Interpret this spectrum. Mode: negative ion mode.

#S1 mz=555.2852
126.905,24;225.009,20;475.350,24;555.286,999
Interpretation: Best ion formula, uncertain: C25H47O11S-. A better scan would help confirm this. It comes off at 7.0 min.

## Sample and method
Species: Asparagopsis taxiformis
Mass spectrometer: Bruker timsTOF
Sampling year: 2022
Time: Fall
Extract: crude extract
Material: gametophyte thalli
This injection: fractiontype: Crude
Project: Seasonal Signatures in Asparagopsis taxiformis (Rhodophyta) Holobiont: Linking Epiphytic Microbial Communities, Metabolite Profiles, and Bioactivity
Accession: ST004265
